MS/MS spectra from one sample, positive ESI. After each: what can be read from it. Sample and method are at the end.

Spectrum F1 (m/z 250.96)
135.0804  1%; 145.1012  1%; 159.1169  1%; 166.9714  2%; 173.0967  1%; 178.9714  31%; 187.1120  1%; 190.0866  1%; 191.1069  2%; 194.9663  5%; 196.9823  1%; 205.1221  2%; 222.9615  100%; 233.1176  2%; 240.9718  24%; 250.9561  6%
Likely inorganic or metal-containing ion. Estimated probability 0.80. RT 359 s.

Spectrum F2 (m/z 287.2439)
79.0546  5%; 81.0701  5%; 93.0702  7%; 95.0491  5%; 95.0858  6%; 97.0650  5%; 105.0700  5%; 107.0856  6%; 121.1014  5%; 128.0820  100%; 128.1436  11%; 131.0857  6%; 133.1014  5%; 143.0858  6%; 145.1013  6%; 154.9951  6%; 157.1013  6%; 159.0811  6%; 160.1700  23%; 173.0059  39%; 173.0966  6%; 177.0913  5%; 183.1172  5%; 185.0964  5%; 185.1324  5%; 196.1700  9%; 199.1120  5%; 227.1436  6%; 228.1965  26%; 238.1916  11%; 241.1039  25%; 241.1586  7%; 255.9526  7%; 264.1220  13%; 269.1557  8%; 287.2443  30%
Low-mass fragments fit 160.1700 C9H22NO+, 128.1436 C8H18N+, 128.0820 C5H10N3O+, 107.0856 C8H11+, 81.0701 C6H9+. RT 360 s.

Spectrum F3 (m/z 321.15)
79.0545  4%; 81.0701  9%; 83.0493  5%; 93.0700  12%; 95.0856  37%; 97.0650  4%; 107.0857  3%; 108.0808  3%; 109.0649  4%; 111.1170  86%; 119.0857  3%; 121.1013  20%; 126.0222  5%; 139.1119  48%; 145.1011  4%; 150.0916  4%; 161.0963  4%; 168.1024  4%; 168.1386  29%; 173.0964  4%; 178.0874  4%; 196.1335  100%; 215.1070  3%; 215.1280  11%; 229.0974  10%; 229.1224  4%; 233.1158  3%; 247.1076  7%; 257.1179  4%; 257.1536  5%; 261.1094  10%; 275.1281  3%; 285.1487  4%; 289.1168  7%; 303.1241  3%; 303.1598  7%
Low-mass fragments fit 168.1386 C10H18NO+, 139.1119 C9H15O+, 121.1013 C9H13+, 111.1170 C8H15+, 95.0856 C7H11+, 93.0700 C7H9+, 81.0701 C6H9+. RT 360 s.

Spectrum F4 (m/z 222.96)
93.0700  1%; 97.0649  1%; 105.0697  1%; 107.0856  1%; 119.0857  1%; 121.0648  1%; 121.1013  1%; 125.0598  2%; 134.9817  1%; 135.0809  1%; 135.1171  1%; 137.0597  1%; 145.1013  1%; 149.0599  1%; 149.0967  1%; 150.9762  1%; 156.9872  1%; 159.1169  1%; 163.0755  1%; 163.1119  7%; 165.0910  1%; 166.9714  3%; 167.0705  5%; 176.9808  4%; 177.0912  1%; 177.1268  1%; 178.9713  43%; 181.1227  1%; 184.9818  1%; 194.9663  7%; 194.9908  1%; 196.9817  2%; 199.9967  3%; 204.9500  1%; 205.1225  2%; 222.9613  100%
Likely inorganic or metal-containing ion. This scan alone may not settle the call. Estimated probability 0.78. RT 363 s.

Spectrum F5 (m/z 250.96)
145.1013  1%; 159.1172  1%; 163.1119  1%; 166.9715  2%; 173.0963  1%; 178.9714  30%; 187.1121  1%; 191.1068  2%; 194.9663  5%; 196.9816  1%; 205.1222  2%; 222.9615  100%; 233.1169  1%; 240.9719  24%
Likely inorganic or metal-containing ion. Estimated probability 0.80. RT 366 s.

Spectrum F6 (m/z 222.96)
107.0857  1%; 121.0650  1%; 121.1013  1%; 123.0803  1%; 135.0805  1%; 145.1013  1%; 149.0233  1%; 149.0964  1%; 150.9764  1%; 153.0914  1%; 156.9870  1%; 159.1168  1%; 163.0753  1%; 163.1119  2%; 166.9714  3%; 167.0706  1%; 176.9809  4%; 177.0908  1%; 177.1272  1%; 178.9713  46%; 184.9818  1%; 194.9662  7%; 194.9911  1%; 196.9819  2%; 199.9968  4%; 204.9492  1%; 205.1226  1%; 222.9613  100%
Likely inorganic or metal-containing ion. Estimated probability 0.80. RT 369 s.

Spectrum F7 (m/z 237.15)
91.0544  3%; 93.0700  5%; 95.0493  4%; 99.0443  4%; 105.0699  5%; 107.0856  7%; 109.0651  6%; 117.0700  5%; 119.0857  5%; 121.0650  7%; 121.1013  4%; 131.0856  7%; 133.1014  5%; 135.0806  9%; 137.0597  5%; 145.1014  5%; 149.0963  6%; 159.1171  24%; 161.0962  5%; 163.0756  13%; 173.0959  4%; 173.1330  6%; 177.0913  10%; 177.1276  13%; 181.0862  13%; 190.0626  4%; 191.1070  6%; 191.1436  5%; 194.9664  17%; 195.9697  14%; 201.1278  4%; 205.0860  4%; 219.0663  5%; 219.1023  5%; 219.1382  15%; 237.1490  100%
Low-mass fragments fit 173.1330 C13H17+, 159.1171 C12H15+, 149.0963 C10H13O+, 145.1014 C11H13+, 135.0806 C9H11O+, 133.1014 C10H13+, 131.0856 C10H11+, 121.1013 C9H13+, 121.0650 C8H9O+, 119.0857 C9H11+, 117.0700 C9H9+, 109.0651 C7H9O+, 107.0856 C8H11+, 105.0699 C8H9+, 99.0443 C5H7O2+, 95.0493 C6H7O+, 93.0700 C7H9+, 91.0544 C7H7+. RT 371 s.

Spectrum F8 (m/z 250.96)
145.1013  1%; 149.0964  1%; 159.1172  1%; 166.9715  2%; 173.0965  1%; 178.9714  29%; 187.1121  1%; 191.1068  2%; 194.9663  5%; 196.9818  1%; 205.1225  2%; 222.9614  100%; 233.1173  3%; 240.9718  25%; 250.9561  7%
Likely inorganic or metal-containing ion. Estimated probability 0.80. RT 372 s.

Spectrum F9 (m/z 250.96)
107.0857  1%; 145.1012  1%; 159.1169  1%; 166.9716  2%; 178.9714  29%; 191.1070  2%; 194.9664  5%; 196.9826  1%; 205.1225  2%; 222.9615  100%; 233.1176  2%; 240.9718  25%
Likely inorganic or metal-containing ion. Estimated probability 0.80. RT 378 s.

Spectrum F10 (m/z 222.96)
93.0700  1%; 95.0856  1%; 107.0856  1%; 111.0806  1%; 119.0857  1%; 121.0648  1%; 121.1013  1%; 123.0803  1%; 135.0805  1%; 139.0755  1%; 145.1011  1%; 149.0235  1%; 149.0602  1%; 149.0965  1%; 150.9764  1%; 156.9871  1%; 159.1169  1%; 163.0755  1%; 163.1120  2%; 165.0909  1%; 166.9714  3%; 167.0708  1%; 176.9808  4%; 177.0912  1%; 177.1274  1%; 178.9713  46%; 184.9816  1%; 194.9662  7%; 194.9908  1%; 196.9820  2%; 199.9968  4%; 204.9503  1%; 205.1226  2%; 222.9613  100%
Likely inorganic or metal-containing ion. Estimated probability 0.80. RT 381 s.

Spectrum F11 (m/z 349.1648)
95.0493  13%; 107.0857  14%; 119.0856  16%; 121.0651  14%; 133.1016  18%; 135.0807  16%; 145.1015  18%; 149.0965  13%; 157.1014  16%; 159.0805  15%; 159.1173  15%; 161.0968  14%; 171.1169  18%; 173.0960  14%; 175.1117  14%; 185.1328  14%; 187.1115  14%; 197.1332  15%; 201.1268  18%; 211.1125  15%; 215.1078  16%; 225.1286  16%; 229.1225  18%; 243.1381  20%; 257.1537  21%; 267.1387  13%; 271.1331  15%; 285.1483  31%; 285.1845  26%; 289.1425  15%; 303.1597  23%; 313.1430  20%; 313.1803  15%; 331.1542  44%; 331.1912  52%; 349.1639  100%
Low-mass fragments fit 171.1169 C13H15+, 159.1173 C12H15+, 157.1014 C12H13+, 149.0965 C10H13O+, 145.1015 C11H13+, 135.0807 C9H11O+, 133.1016 C10H13+, 121.0651 C8H9O+, 119.0856 C9H11+, 107.0857 C8H11+, 95.0493 C6H7O+. RT 382 s.

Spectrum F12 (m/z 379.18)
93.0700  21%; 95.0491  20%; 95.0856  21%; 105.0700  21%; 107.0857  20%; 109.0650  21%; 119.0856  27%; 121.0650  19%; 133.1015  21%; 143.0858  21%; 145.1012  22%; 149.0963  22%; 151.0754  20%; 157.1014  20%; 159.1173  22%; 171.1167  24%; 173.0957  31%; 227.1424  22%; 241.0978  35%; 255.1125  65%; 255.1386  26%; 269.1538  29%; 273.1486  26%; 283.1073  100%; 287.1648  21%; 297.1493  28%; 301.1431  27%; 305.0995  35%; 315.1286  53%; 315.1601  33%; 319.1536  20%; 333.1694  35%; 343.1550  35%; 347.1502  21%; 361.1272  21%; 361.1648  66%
Likely metal adduct ion. Estimated probability 0.54. RT 382 s.

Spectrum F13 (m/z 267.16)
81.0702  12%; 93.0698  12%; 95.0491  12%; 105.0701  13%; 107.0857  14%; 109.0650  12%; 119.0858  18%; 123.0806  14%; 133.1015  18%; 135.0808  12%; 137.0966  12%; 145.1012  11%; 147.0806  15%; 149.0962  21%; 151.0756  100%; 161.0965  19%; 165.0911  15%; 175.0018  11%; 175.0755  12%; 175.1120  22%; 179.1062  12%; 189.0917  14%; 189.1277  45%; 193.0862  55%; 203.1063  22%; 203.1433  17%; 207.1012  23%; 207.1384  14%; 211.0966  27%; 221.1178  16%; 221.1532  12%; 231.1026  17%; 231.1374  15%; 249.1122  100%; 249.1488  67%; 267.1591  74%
Low-mass fragments fit 149.0962 C10H13O+, 145.1012 C11H13+, 137.0966 C9H13O+, 135.0808 C9H11O+, 133.1015 C10H13+, 123.0806 C8H11O+, 119.0858 C9H11+, 109.0650 C7H9O+, 107.0857 C8H11+, 105.0701 C8H9+, 95.0491 C6H7O+, 93.0698 C7H9+, 81.0702 C6H9+. RT 386 s.

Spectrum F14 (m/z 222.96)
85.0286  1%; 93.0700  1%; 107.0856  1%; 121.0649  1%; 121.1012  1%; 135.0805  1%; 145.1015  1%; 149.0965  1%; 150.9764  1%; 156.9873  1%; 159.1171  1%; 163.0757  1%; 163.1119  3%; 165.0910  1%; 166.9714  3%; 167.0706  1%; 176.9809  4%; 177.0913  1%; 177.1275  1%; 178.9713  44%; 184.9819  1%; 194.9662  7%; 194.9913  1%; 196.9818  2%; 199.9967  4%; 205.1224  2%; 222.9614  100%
Likely inorganic or metal-containing ion. Estimated probability 0.80. RT 387 s.

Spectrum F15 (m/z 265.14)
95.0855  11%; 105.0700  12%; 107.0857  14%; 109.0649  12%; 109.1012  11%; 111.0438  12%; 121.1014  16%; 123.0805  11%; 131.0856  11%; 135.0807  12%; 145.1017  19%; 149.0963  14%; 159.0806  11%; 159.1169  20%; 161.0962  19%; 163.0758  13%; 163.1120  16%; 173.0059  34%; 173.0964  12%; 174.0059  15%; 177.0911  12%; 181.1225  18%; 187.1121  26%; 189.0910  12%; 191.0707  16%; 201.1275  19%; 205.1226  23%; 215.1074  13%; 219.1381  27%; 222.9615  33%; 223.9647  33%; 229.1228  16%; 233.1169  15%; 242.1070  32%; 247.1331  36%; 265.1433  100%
Low-mass fragments fit 123.0805 C8H11O+, 121.1014 C9H13+, 109.1012 C8H13+, 109.0649 C7H9O+, 107.0857 C8H11+, 95.0855 C7H11+. RT 392 s.

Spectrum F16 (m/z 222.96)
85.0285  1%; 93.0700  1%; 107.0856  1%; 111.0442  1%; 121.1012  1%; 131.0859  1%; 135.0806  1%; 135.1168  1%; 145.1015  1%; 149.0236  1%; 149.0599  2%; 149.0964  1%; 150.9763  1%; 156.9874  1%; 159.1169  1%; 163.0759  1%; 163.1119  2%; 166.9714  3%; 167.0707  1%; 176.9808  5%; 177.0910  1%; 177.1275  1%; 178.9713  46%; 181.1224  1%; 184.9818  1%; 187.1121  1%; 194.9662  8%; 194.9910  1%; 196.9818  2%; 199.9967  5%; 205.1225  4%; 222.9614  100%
Likely inorganic or metal-containing ion. Estimated probability 0.80. RT 393 s.

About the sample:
Organism listed for the study: Pseudonitzschia
Mass spectrometer: Q-Exactive
Material: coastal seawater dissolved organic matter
Extract: unfiltered
Setting: coastal seawater site
Dataset: Pseudonitzschia Metabolomes
MassIVE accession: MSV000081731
